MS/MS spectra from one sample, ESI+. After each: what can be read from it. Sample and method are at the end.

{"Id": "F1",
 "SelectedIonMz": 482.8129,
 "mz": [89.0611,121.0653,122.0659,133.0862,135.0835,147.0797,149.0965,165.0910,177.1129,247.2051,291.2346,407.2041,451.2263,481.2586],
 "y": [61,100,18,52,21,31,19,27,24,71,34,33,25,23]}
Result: By mass alone: 149.0965 C10H13O+, 133.0862 C6H13O3+, 121.0653 C8H9O+. Eluted at 453 s.

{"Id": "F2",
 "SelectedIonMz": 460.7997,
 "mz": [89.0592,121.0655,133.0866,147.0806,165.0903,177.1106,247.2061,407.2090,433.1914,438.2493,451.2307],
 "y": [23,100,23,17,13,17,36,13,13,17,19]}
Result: By mass alone: 133.0866 C6H13O3+, 121.0655 C8H9O+. Eluted at 454 s.

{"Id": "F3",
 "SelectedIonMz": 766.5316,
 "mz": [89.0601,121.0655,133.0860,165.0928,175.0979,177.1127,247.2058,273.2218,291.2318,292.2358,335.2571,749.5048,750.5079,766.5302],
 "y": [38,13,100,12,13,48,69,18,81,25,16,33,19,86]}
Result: Ion formula probably C39H76NO13+. Estimated probability 0.59. Eluted at 455 s.
Candidates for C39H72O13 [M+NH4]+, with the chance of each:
0.48 CCCCCCCCCc1ccc(OCCOCCOCCOCCOCCOCCOCCOCCOCCOCCOCCOCCO)cc1
0.52 something else
Annotated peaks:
m/z 89.0601 C4H9O2+
m/z 121.0655 C8H9O+
m/z 133.0860 C6H13O3+
m/z 177.1127 C8H17O4+
m/z 247.2058 C17H27O+
m/z 273.2218 C19H29O+
m/z 291.2318 C19H31O2+
m/z 749.5048 C39H73O13+ (loss of NH3)
m/z 766.5302 precursor

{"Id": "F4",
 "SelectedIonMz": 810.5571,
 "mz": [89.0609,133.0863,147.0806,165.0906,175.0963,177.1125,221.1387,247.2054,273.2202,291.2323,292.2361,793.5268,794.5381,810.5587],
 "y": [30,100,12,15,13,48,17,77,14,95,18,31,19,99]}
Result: Tentatively CCCCCCCCCc1ccc(OCCOCCOCCOCCOCCOCCOCCOCCOCCOCCOCCOCCOCCO)cc1 or a related isomer (C41H76O14, [M+NH4]+). Likely class: Phenol ethers. Estimated probability 0.52. Eluted at 455 s.
Candidates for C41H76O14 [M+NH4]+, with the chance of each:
0.38 CCCCCCCCCc1ccc(OCCOCCOCCOCCOCCOCCOCCOCCOCCOCCOCCOCCOCCO)cc1
0.06 CCC(C)CCC(CC)c1ccc(OCCOCCOCCOCCOCCOCCOCCOCCOCCOCCOCCOCCOCCO)cc1
0.05 CCCCCCC(C)(C)c1ccc(OCCOCCOCCOCCOCCOCCOCCOCCOCCOCCOCCOCCOCCO)cc1
0.04 CCCCCC(C)(CC)c1ccc(OCCOCCOCCOCCOCCOCCOCCOCCOCCOCCOCCOCCOCCO)cc1
0.47 something else
Annotated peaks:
m/z 133.0863 C6H13O3+
m/z 147.0806 C10H11O+
m/z 165.0906 C10H13O2+
m/z 175.0963 C8H15O4+
m/z 177.1125 C8H17O4+
m/z 221.1387 C10H21O5+
m/z 247.2054 C17H27O+
m/z 291.2323 C19H31O2+
m/z 810.5587 precursor

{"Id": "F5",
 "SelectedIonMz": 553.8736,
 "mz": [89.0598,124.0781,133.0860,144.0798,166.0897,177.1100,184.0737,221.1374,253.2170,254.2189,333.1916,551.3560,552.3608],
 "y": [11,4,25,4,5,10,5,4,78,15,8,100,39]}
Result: By mass alone: 133.0860 C6H13O3+, 89.0598 C4H9O2+. Eluted at 462 s.

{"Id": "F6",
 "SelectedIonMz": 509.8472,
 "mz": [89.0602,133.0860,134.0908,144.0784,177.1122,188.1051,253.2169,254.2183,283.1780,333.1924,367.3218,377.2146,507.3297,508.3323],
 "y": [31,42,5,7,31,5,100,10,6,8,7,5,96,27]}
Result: By mass alone: 133.0860 C6H13O3+, 89.0602 C4H9O2+. Eluted at 463 s.

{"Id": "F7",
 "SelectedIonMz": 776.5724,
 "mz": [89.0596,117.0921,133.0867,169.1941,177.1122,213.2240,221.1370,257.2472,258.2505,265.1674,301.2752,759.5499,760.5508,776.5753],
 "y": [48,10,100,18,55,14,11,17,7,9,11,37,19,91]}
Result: Tentatively CCCCCCCCCCCCOCCOCCOCCOCCOCCOCCOCCOCCOCCOCCOCCOCCOCCO or a related isomer (C38H78O14, [M+NH4]+). Likely class: Organooxygen compounds. Estimated probability 0.52. Eluted at 467 s.
Candidates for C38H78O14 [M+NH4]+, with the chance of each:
0.37 CCCCCCCCCCCCOCCOCCOCCOCCOCCOCCOCCOCCOCCOCCOCCOCCOCCO
0.63 something else
Annotated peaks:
m/z 89.0596 C4H9O2+
m/z 117.0921 C6H13O2+
m/z 133.0867 C6H13O3+
m/z 177.1122 C8H17O4+
m/z 257.2472 C16H33O2+
m/z 301.2752 C18H37O3+
m/z 759.5499 C38H79O14+ (loss of NH3)
m/z 776.5753 precursor

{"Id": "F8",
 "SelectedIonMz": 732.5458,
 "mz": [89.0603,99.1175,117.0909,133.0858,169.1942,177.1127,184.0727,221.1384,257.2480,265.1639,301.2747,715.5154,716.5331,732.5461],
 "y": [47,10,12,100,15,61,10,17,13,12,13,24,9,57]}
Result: Tentatively CCCCCCCCCCCCOCCOCCOCCOCCOCCOCCOCCOCCOCCOCCOCCOCCO or a related isomer (C36H74O13, [M+NH4]+). Likely class: Organooxygen compounds. Estimated probability 0.52. Eluted at 468 s.
Candidates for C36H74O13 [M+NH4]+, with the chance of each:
0.42 CCCCCCCCCCCCOCCOCCOCCOCCOCCOCCOCCOCCOCCOCCOCCOCCO
0.58 something else
Annotated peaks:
m/z 89.0603 C4H9O2+
m/z 99.1175 C7H15+
m/z 117.0909 C6H13O2+
m/z 133.0858 C6H13O3+
m/z 177.1127 C8H17O4+
m/z 184.0727 C9H12O4+•
m/z 221.1384 C10H21O5+
m/z 257.2480 C16H33O2+
m/z 301.2747 C18H37O3+
m/z 732.5461 precursor

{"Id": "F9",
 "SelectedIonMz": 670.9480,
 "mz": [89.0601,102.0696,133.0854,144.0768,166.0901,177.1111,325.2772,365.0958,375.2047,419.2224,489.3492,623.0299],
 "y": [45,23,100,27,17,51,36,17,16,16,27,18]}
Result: By mass alone: 144.0768 C5H10N3O2+, 89.0601 C4H9O2+. Eluted at 476 s.

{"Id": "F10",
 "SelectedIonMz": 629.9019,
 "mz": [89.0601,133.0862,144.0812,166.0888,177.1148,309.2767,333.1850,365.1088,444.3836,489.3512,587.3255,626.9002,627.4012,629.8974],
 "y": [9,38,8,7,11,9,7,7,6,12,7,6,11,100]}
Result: By mass alone: 144.0812 C10H10N+, 133.0862 C6H13O3+, 89.0601 C4H9O2+. Eluted at 479 s.

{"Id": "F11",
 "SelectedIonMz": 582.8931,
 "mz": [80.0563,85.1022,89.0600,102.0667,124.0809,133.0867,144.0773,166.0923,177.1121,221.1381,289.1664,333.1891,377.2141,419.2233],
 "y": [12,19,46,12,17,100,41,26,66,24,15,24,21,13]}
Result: By mass alone: 144.0773 C5H10N3O2+, 133.0867 C6H13O3+, 102.0667 C3H8N3O+, 89.0600 C4H9O2+. Eluted at 479 s.

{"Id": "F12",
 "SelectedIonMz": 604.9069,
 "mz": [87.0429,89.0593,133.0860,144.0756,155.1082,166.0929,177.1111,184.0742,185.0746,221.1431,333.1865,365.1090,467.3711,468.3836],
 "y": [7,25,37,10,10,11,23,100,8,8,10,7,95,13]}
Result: By mass alone: 133.0860 C6H13O3+, 89.0593 C4H9O2+. Eluted at 479 s.

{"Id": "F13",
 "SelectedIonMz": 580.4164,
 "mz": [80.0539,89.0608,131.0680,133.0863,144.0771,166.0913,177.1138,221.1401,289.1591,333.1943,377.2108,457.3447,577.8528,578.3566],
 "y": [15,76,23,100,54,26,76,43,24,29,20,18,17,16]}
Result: By mass alone: 144.0771 C5H10N3O2+, 133.0863 C6H13O3+. Eluted at 480 s.

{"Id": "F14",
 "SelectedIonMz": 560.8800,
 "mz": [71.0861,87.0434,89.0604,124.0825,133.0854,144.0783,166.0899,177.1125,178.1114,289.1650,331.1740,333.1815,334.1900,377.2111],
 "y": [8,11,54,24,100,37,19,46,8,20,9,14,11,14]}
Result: By mass alone: 89.0604 C4H9O2+, 71.0861 C5H11+. Eluted at 481 s.

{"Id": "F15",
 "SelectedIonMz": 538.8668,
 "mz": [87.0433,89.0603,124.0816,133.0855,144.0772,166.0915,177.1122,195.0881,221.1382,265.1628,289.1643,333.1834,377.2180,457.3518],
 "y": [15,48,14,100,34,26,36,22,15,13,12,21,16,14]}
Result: By mass alone: 144.0772 C5H10N3O2+, 89.0603 C4H9O2+. Eluted at 481 s.

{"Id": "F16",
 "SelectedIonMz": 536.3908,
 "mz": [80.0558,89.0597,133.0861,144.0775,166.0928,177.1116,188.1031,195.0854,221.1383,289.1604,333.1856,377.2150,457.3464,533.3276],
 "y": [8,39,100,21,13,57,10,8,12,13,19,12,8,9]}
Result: By mass alone: 133.0861 C6H13O3+, 89.0597 C4H9O2+. Eluted at 481 s.

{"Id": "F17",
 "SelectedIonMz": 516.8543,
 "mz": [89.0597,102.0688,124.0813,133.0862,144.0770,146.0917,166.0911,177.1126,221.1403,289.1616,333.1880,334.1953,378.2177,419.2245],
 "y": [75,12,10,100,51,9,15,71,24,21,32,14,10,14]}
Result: By mass alone: 144.0770 C5H10N3O2+, 133.0862 C6H13O3+, 89.0597 C4H9O2+. Eluted at 482 s.

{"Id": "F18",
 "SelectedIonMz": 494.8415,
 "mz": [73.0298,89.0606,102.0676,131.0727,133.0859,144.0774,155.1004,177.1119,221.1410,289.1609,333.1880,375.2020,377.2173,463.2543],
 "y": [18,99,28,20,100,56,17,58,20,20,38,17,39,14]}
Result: By mass alone: 144.0774 C5H10N3O2+, 133.0859 C6H13O3+. Eluted at 483 s.

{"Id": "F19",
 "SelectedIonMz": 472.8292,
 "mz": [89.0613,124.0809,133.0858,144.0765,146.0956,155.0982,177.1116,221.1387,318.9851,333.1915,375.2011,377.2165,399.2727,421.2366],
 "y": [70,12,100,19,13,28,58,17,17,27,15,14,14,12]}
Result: By mass alone: 144.0765 C5H10N3O2+, 133.0858 C6H13O3+. Eluted at 484 s.

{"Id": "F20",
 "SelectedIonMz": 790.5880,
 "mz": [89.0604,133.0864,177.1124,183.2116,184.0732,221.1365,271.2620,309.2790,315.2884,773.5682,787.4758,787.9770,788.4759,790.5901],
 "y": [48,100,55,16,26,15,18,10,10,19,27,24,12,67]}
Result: Ion C39H84NO14+, likely [M+NH4]+ of C39H80O14; structure open. Estimated probability 0.87. Eluted at 487 s.
Candidates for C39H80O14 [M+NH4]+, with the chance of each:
0.37 CCCCCCCCCCCCCOCCOCCOCCOCCOCCOCCOCCOCCOCCOCCOCCOCCOCCO
0.06 CC(C)CCCCCCCCCCOCCOCCOCCOCCOCCOCCOCCOCCOCCOCCOCCOCCOCCO
0.57 something else
Annotated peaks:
m/z 89.0604 C4H9O2+
m/z 133.0864 C6H13O3+
m/z 177.1124 C8H17O4+
m/z 183.2116 C13H27+
m/z 184.0732 C9H12O4+•
m/z 309.2790 C20H37O2+
m/z 790.5901 precursor

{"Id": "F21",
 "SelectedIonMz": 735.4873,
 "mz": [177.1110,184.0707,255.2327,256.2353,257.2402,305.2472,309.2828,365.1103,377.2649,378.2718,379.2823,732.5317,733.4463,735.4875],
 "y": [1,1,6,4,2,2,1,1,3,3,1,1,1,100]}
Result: Ion formula C36H72NaO13+; adduct and structure open. Another ion of the same compound would help confirm this. Eluted at 490 s.

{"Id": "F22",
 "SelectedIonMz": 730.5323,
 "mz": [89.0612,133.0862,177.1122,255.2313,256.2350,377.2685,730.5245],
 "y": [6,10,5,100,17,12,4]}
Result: Ion formula C36H76NO13+; adduct and structure open. Eluted at 490 s.

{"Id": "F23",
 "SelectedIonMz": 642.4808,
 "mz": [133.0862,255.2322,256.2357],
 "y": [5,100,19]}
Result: Likely CCCCCCCCCCCCCC(=O)OCCOCCOCCOCCOCCOCCOCCOCCOCCO or a close isomer (C32H64O11, [M+NH4]+). Likely class: Fatty Acyls. Estimated probability 0.73. Eluted at 491 s.
Candidates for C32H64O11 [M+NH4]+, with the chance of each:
0.73 CCCCCCCCCCCCCC(=O)OCCOCCOCCOCCOCCOCCOCCOCCOCCO
0.27 something else
Annotated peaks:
m/z 133.0862 C6H13O3+
m/z 255.2322 C16H31O2+

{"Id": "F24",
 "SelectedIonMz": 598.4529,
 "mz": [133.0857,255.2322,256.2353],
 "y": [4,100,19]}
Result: Likely CCCCCCCCCCCCCC(=O)OCCOCCOCCOCCOCCOCCOCCOCCO or a close isomer (C30H60O10, [M+NH4]+). Likely class: Fatty Acyls. Estimated probability 0.74. Eluted at 493 s.
Candidates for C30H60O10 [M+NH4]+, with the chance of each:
0.74 CCCCCCCCCCCCCC(=O)OCCOCCOCCOCCOCCOCCOCCOCCO
0.26 something else
Annotated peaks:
m/z 255.2322 C16H31O2+

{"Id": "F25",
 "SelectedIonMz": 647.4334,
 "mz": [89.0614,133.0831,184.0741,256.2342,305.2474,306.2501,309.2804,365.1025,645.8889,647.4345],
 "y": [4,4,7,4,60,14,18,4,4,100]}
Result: Tentatively CCCCCCCCCCCCCC(=O)OCCOCCOCCOCCOCCOCCOCCOCCOCCO or a related isomer (C32H64O11, [M+Na]+). Another ion of the same compound would help confirm this. Estimated probability 0.63. Eluted at 493 s.
Annotated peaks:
m/z 184.0741 C9H12O4+•
m/z 305.2474 C20H33O2+
m/z 309.2804 C20H37O2+
m/z 647.4345 precursor

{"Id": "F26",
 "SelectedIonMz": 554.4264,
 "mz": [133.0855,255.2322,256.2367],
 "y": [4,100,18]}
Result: Likely CCCCCCCCCCCCCC(=O)OCCOCCOCCOCCOCCOCCOCCO or a close isomer (C28H56O9, [M+NH4]+). Estimated probability 0.74. Eluted at 494 s.
Candidates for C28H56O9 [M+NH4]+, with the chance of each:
0.74 CCCCCCCCCCCCCC(=O)OCCOCCOCCOCCOCCOCCOCCO
0.26 something else
Annotated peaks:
m/z 255.2322 C16H31O2+

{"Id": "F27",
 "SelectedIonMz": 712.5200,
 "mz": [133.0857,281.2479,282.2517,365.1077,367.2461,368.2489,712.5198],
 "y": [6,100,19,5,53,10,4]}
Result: Ion C36H74NO12+, likely [M+NH4]+ of C36H70O12; structure open. Likely class: Fatty Acyls. Estimated probability 0.75. Eluted at 500 s.
Candidates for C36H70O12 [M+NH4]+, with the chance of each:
0.19 CCCCCCC=CCCCCCCCC(=O)OCCOCCOCCOCCOCCOCCOCCOCCOCCOCCO (in silico)
0.81 something else
Annotated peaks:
m/z 133.0857 C6H13O3+
m/z 281.2479 C18H33O2+
m/z 712.5198 precursor

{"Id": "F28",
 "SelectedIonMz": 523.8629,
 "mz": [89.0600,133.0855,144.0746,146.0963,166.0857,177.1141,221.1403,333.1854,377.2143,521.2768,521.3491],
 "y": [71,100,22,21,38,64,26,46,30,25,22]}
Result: By mass alone: 146.0963 C10H12N+, 89.0600 C4H9O2+. Eluted at 503 s.

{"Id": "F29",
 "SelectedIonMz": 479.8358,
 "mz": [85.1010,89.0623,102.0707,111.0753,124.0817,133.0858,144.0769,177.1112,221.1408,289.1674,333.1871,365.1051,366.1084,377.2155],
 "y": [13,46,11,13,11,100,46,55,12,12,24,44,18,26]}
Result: By mass alone: 144.0769 C5H10N3O2+, 133.0858 C6H13O3+, 85.1010 C6H13+. Eluted at 504 s.

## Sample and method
Source given for the study: food metagenome
Mass spectrometer: maXis
Sample: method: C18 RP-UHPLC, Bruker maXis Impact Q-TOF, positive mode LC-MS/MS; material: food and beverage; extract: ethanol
Title: Global Foodomics dataset 3500
Keywords: food
